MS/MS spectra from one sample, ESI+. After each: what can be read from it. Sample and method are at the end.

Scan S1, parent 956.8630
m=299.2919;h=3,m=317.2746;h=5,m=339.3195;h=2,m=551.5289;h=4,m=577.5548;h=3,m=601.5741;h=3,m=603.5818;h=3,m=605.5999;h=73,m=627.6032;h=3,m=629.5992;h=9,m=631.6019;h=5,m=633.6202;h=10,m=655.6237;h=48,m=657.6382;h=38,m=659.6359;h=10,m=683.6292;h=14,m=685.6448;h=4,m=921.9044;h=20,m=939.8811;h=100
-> Tentative composition C61H114NO6+. A better scan would help confirm this. Estimated probability 0.78. Retention time: 1749 s.
Peak assignments: 605.5999: C44H77+ | 631.6019: C42H79O3+ | 633.6202: C42H81O3+ | 655.6237: C41H83O5+ | 657.6382: C41H85O5+ | 659.6359: C44H83O3+

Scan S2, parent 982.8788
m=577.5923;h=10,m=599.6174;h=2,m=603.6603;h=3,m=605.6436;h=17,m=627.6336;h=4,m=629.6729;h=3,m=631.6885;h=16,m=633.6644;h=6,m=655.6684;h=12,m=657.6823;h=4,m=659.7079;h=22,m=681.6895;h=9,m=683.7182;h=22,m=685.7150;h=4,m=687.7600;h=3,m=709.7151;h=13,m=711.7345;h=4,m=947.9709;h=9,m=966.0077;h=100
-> Tentative composition C63H116NO6+. Retention time: 1749 s.

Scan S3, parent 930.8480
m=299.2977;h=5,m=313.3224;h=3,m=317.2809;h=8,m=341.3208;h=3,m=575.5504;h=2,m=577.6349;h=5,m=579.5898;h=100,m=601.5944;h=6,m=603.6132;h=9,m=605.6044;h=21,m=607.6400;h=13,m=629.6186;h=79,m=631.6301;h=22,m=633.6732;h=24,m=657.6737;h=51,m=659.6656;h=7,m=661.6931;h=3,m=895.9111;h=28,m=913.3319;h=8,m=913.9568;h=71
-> The ion is C59H112NO6+. Retention time: 1750 s.

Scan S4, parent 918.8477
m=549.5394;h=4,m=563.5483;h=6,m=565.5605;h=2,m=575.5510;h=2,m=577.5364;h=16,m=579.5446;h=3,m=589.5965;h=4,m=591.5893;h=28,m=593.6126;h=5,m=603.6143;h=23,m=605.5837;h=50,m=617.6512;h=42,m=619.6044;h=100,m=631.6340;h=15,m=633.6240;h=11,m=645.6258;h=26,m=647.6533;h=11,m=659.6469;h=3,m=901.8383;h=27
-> The ion is C58H112NO6+. A better scan would help confirm this. Retention time: 1751 s.

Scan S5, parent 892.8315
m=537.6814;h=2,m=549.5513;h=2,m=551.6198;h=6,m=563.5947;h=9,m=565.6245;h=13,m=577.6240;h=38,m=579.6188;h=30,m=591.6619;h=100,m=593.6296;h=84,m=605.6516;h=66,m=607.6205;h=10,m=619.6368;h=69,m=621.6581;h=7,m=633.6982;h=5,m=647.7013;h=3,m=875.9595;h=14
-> Tentative composition C56H110NO6+. Retention time: 1752 s.

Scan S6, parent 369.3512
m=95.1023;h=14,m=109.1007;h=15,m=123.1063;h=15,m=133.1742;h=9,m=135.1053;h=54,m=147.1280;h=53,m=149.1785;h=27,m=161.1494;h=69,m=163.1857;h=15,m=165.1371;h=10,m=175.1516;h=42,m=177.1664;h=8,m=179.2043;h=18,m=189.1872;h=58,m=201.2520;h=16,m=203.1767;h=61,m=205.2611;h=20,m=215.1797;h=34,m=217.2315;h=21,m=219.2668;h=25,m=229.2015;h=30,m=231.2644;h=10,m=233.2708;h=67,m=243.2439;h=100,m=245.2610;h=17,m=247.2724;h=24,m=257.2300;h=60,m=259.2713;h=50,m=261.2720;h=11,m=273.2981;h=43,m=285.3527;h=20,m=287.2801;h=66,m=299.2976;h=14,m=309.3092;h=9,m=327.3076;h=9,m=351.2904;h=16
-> Tentative composition C27H45+. A better scan would help confirm this. Some main peaks are unassigned, so the spectrum may be mixed. Retention time: 1753 s.

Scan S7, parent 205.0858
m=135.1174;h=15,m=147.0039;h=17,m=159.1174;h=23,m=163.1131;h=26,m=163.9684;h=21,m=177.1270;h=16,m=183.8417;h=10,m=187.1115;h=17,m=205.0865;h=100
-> Tentative composition C12H13O3+. A better scan would help confirm this. Retention time: 1755 s.

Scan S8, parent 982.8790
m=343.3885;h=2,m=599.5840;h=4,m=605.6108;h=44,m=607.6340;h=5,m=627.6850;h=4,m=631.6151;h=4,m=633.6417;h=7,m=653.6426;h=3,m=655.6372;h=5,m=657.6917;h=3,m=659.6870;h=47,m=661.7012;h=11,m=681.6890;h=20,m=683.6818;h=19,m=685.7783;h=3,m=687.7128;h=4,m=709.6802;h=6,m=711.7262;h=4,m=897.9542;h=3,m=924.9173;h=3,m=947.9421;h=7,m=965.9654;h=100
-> Tentative composition C63H116NO6+. Retention time: 1759 s.

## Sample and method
Organism: Homo sapiens
MS platform: LTQ Orbitrap Velos
Material: hepatocarcinoma cell line cells
Extract: chloroform/methanol lipid phase (MPLEx)
Method: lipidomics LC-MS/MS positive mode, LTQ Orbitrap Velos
Treatment: mock infection (no virus)
Time: 24 h
Data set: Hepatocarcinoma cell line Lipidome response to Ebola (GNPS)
